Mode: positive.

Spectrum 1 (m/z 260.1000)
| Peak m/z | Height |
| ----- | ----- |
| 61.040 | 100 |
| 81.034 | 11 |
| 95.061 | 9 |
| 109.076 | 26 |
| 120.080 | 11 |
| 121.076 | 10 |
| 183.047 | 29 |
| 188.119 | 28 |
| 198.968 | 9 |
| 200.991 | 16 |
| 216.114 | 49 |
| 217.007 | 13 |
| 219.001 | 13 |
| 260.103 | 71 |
Low-mass fragments fit 121.076 C7H9N2+, 120.080 C8H10N+, 109.076 C6H9N2+, 95.061 C5H7N2+, 81.034 C5H5O+. RT = 9 s

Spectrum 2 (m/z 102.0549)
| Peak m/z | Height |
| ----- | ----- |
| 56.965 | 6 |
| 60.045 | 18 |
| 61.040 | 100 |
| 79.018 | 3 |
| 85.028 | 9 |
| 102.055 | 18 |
Ion C4H8NO2+, likely [M+H]+ of C4H7NO2; structure open. Some main peaks are unassigned, so the spectrum may be mixed. RT = 10 s

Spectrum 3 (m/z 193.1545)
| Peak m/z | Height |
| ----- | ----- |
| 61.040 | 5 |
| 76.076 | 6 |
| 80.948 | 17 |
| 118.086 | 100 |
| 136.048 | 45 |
Best ion formula, uncertain: C8H21N2O3+. This ion alone may not settle the call. RT = 18 s.
Peak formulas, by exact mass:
m/z 76.076 C3H10NO+ (loss of C5H11NO2)
m/z 118.086 C5H12NO2+ (loss of C3H9NO)

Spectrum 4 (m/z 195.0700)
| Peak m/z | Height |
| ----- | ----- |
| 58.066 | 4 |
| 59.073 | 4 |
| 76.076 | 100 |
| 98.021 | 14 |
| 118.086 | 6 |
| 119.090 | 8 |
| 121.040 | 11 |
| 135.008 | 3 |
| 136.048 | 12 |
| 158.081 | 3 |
Unassigned. RT = 19 s

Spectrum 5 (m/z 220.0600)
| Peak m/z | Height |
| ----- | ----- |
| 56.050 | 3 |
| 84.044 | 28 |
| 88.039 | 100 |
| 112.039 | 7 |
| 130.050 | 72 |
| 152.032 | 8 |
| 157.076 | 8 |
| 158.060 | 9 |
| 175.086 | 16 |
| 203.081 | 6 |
Best ion formula, uncertain: C11H10NO4+. RT = 26 s.
Peak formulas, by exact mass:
m/z 84.044 C4H6NO+ (loss of C7H4O3)
m/z 88.039 C3H6NO2+ (loss of C8H4O2)
m/z 112.039 C5H6NO2+ (loss of C6H4O2)
m/z 158.060 C10H8NO+ (loss of CH2O3)

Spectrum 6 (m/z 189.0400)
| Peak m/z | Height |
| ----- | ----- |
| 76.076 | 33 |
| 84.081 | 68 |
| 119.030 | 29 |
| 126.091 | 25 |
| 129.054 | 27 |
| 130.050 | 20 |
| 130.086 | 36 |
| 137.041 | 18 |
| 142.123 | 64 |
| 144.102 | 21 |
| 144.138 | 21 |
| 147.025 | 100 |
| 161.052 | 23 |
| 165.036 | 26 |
Low-mass fragments fit 129.054 C6H9O3+. RT = 28 s

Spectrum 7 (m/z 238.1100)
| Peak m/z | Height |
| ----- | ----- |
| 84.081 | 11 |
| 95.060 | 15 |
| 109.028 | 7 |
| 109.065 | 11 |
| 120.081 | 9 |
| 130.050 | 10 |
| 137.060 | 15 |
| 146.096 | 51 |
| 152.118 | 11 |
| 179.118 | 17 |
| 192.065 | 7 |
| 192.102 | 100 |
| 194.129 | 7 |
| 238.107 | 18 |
Low-mass fragments fit 152.118 C8H14N3+, 146.096 C10H12N+, 120.081 C8H10N+, 95.060 C5H7N2+, 84.081 C5H10N+. RT = 34 s

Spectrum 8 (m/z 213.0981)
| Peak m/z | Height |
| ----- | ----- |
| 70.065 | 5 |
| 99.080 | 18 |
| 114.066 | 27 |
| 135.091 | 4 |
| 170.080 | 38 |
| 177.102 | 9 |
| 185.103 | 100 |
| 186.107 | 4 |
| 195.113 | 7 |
Tentatively CN(C=O)c1c(N)n(C)c(=O)n(C)c1=O (C8H12N4O3, [M+H]+). Class: Diazines. This scan alone may not settle the call. RT = 35 s.
Peak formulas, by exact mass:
m/z 70.065 C4H8N+ (loss of C4H5N3O3)
m/z 99.080 C6H11O+ (loss of C2H2N4O2)
m/z 114.066 C4H8N3O+ (loss of C4H5NO2)
m/z 170.080 C6H10N4O2+•
m/z 185.103 C7H13N4O2+ (loss of CO)
Candidates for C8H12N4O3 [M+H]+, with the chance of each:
CN(C=O)c1c(N)n(C)c(=O)n(C)c1=O 0.67
other 0.33

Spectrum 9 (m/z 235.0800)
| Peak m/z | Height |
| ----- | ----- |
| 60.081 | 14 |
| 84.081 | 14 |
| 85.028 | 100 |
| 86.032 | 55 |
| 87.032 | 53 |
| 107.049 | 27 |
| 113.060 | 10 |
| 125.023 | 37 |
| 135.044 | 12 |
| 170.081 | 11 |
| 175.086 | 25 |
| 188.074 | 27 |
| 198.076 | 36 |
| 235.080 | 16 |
Tentatively CN(C=O)c1c(N)n(C)c(=O)n(C)c1=O (C8H12N4O3, [M+Na]+). This ion alone may not settle the call. RT = 36 s.
Peak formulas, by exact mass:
m/z 60.081 C3H10N+ (loss of C5H2N3NaO3)
m/z 84.081 C5H10N+ (loss of C3H2N3NaO3)
m/z 85.028 C4H5O2+ (loss of C4H7N4NaO)
m/z 113.060 C6H9O2+ (loss of C2H3N4NaO)
m/z 125.023 C6H5O3+ (loss of C2H7N4Na)
m/z 235.080 precursor

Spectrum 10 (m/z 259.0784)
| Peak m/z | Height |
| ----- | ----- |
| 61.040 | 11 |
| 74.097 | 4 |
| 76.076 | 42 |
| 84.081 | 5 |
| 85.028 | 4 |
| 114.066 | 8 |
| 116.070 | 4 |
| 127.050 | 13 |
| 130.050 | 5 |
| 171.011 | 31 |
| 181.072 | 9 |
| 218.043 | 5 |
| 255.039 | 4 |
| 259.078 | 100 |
Low-mass fragments fit 130.050 C5H8NO3+, 127.050 C5H7N2O2+, 116.070 C5H10NO2+, 114.066 C4H8N3O+, 85.028 C4H5O2+, 84.081 C5H10N+, 76.076 C3H10NO+. RT = 37 s

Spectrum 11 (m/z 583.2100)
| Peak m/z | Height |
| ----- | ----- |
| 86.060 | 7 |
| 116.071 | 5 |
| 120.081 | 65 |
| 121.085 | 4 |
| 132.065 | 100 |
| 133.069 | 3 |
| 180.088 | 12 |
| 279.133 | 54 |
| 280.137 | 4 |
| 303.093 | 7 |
Low-mass fragments fit 132.065 C5H10NO3+, 120.081 C8H10N+, 86.060 C4H8NO+. Possible markers: 120.081 (phenylalanine immonium). RT = 37 s

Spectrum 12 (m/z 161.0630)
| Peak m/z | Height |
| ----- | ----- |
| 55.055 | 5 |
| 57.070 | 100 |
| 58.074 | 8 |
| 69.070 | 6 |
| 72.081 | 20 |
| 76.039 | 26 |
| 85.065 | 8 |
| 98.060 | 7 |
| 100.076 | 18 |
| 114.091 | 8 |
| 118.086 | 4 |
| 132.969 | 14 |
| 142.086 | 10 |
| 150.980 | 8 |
Best ion formula, uncertain: C7H13O2S+. This ion alone may not settle the call. RT = 45 s.
Peak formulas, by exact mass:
m/z 55.055 C4H7+ (loss of C3H6O2S)
m/z 57.070 C4H9+ (loss of C3H4O2S)
m/z 69.070 C5H9+ (loss of C2H4O2S)
m/z 85.065 C5H9O+ (loss of C2H4OS)

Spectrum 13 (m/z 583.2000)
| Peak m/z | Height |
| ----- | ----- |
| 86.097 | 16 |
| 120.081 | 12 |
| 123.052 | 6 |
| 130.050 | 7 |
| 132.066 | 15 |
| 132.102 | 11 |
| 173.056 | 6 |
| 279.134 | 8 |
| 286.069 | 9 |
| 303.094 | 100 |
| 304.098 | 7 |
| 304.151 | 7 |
Ion C26H32N4NaO10+, likely [2M+Na]+ of C13H16N2O5; structure open. This ion alone may not settle the call. RT = 46 s.
Peak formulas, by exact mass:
m/z 86.097 C5H12N+
m/z 120.081 C8H10N+
m/z 123.052 C4H8N2NaO+
m/z 130.050 C5H8NO3+
m/z 132.066 C5H10NO3+
m/z 132.102 C6H14NO2+
m/z 173.056 C6H9N2O4+
m/z 279.134 C14H19N2O4+
m/z 286.069 C13H13NNaO5+

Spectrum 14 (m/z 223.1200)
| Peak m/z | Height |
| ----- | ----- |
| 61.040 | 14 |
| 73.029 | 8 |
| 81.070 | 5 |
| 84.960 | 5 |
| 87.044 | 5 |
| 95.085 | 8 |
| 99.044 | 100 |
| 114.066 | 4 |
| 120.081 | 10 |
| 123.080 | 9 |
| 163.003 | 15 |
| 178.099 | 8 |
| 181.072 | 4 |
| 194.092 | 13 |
Low-mass fragments fit 120.081 C8H10N+, 95.085 C7H11+, 87.044 C4H7O2+, 73.029 C3H5O2+. RT = 49 s

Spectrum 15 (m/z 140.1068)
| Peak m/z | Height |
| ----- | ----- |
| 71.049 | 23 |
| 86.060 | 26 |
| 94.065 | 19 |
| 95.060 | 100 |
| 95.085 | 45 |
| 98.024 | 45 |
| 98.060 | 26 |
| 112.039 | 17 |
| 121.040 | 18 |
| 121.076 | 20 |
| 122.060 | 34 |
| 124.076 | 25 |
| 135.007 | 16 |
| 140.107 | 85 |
Best ion formula, uncertain: C8H14NO+. RT = 54 s

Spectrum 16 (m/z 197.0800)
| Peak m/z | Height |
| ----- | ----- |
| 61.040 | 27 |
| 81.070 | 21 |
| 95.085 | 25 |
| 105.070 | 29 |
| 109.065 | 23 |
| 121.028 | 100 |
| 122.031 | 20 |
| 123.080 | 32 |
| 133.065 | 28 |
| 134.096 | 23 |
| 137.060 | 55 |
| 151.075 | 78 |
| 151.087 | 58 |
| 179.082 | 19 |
Neutral losses: CH2O2 to 151.075, C2H4O2 to 137.060, CH2O2 + H2O to 133.065, C2H2O3 to 123.080. Low-mass fragments fit 151.087 C8H11N2O+, 134.096 C9H12N+, 109.065 C7H9O+, 105.070 C8H9+, 95.085 C7H11+, 81.070 C6H9+. RT = 60 s

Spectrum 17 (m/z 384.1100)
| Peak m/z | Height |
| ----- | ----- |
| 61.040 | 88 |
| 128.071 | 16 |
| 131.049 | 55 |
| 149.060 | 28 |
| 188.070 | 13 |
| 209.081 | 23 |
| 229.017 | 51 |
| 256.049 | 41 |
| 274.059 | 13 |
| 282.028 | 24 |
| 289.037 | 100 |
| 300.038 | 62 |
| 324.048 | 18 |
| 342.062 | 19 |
Low-mass fragments fit 128.071 C6H10NO2+. RT = 61 s

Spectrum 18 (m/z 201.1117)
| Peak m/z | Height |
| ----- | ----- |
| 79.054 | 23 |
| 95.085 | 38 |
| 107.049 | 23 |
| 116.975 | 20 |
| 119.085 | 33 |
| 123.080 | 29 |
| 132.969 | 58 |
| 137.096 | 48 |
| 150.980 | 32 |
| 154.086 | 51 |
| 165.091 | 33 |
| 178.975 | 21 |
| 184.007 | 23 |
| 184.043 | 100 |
Ion C10H17O4+, likely [M+H]+ of C10H16O4; structure open. RT = 62 s

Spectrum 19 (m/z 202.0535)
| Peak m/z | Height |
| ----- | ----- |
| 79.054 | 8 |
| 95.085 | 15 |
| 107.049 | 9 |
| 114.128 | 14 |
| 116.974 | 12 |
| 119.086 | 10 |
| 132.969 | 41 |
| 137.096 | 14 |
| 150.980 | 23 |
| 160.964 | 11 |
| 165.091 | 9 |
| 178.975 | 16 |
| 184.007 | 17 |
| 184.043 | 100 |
Neutral losses: H2O to 184.043. Low-mass fragments fit 107.049 C7H7O+, 95.085 C7H11+, 79.054 C6H7+. RT = 62 s

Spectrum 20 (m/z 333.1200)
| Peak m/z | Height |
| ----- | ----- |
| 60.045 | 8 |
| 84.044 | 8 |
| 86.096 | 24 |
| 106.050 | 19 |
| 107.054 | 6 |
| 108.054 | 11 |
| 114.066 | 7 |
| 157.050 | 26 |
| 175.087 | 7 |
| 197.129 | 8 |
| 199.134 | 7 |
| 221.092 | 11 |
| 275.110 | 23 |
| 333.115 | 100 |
Low-mass fragments fit 114.066 C4H8N3O+, 106.050 C3H8NO3+, 86.096 C5H12N+, 84.044 C4H6NO+, 60.045 C2H6NO+. Possible markers: 86.096 (leucine or isoleucine immonium), 84.044 (glutamate or glutamine fragment). RT = 68 s

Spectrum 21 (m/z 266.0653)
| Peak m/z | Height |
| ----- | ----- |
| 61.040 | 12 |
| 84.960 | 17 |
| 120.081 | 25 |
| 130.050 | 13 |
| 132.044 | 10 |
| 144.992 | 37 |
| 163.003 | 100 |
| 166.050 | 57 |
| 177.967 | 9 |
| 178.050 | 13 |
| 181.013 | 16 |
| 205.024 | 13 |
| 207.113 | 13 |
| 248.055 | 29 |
Ion C12H12NO6+, likely [M+H]+ of C12H11NO6; structure open. RT = 70 s.
Peak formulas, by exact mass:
m/z 120.081 C8H10N+ (loss of C4H2O6)
m/z 130.050 C5H8NO3+ (loss of C7H4O3)
m/z 132.044 C8H6NO+ (loss of C4H6O5)
m/z 166.050 C8H8NO3+ (loss of C4H4O3)
m/z 178.050 C9H8NO3+ (loss of C3H4O3)
m/z 181.013 C8H5O5+ (loss of C4H7NO)
m/z 248.055 C12H10NO5+ (loss of H2O)

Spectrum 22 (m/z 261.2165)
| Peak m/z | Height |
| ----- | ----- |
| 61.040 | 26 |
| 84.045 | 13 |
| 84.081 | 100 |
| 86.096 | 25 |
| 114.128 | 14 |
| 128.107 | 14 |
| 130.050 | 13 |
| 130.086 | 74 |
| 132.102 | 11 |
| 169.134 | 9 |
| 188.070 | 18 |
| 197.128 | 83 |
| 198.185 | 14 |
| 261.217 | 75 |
Ion formula C13H29N2O3+; adduct and structure open. This scan alone may not settle the call. RT = 72 s.
Peak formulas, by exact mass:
m/z 84.045 C4H6NO+ (loss of C9H23NO2)
m/z 84.081 C5H10N+ (loss of C8H19NO3)
m/z 86.096 C5H12N+ (loss of C8H17NO3)
m/z 114.128 C7H16N+ (loss of C6H13NO3)
m/z 128.107 C7H14NO+ (loss of C6H15NO2)
m/z 130.050 C5H8NO3+ (loss of C8H21N)
m/z 130.086 C6H12NO2+ (loss of C7H17NO)
m/z 132.102 C6H14NO2+ (loss of C7H15NO)
m/z 198.185 C12H24NO+ (loss of CH5NO2)
m/z 261.217 precursor

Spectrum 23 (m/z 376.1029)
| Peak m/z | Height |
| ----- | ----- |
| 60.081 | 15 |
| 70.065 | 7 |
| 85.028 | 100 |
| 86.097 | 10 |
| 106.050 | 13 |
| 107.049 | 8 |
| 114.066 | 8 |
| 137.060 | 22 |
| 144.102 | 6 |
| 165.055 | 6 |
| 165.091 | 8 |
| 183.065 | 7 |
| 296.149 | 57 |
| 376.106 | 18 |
Ion C15H22NO8S+, likely [M+H]+ of C15H21NO8S; structure open. RT = 73 s.
Peak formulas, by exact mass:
m/z 60.081 C3H10N+
m/z 70.065 C4H8N+
m/z 85.028 C4H5O2+
m/z 86.097 C5H12N+
m/z 106.050 C3H8NO3+
m/z 107.049 C7H7O+
m/z 137.060 C8H9O2+
m/z 144.102 C7H14NO2+
m/z 165.055 C9H9O3+
m/z 165.091 C10H13O2+
m/z 183.065 C9H11O4+ (loss of C6H11NO4S)
m/z 296.149 C15H22NO5+ (loss of SO3)
m/z 376.106 precursor
Candidates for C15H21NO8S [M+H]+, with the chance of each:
C[N+](C)(C)CC(CC(=O)[O-])OC(=O)Cc1cccc(OS(=O)(=O)O)c1 (in silico) 0.07
C[N+](C)(C)CC(CC(=O)[O-])OC(=O)Cc1ccc(OS(=O)(=O)O)cc1 (in silico) 0.04
other 0.89

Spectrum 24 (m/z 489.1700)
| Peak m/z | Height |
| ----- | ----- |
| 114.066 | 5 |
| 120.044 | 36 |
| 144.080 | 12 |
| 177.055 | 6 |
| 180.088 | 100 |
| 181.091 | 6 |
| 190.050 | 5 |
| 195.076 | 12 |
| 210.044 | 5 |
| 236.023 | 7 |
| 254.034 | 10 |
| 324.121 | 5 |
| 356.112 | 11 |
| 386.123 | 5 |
Best ion formula, uncertain: C20H29N2O12+. This scan alone may not settle the call. RT = 74 s

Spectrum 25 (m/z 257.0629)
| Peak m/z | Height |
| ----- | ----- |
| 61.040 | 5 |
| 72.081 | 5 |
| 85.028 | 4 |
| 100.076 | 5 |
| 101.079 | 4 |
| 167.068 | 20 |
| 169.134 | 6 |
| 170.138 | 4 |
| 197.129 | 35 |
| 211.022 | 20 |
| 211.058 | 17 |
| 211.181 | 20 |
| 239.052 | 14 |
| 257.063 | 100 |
Ion C9H14NaO7+, likely [M+Na]+ of C9H14O7; structure open. RT = 80 s

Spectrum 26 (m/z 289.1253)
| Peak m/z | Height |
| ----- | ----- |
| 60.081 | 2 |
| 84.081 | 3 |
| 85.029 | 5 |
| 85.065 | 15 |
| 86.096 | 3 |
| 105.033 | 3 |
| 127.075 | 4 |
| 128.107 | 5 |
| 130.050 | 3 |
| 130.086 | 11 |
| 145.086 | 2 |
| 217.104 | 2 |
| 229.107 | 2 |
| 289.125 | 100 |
Low-mass fragments fit 145.086 C7H13O3+, 130.086 C6H12NO2+, 130.050 C5H8NO3+, 128.107 C7H14NO+, 127.075 C7H11O2+, 86.096 C5H12N+, 85.065 C5H9O+, 85.029 C4H5O2+, 84.081 C5H10N+, 60.081 C3H10N+. Possible markers: 86.096 (leucine or isoleucine immonium), 85.029 (the acylcarnitine marker), 84.081 (lysine or pipecolate immonium). RT = 81 s

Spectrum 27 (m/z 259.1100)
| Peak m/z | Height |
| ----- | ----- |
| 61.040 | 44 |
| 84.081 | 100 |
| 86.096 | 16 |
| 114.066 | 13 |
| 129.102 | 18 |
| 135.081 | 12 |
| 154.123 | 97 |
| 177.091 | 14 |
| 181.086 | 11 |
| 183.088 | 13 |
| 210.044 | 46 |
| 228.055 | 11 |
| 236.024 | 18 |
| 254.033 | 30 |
Low-mass fragments fit 154.123 C9H16NO+, 135.081 C9H11O+, 129.102 C6H13N2O+, 86.096 C5H12N+, 84.081 C5H10N+. Possible markers: 86.096 (leucine or isoleucine immonium), 84.081 (lysine or pipecolate immonium). RT = 85 s

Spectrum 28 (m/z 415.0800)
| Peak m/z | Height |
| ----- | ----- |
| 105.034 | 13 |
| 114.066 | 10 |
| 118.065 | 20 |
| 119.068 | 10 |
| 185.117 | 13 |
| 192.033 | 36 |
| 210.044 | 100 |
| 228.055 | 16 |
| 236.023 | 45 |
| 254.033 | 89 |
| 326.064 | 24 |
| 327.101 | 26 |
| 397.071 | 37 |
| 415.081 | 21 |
Candidate ion formulas, none certain: C19H16ClN4O5+ (score 0.20, explains 96%). Neutral losses: H2O to 397.071. Low-mass fragments fit 118.065 C8H8N+, 114.066 C4H8N3O+. RT = 86 s

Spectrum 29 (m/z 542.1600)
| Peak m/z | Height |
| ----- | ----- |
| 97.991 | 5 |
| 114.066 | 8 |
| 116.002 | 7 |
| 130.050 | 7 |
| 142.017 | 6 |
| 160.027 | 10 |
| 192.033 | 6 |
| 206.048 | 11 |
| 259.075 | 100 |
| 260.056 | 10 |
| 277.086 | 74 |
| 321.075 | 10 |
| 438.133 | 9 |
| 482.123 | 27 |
Low-mass fragments fit 130.050 C5H8NO3+, 114.066 C4H8N3O+. RT = 88 s

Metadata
Source: Homo sapiens
Mass spectrometer: Q Exactive
Preparation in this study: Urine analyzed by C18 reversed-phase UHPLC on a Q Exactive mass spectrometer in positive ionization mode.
Sample: method: C18 RP-UHPLC positive mode, Q Exactive; clinical group: healthy; material: urine
Title: SEED Grants - - Urine
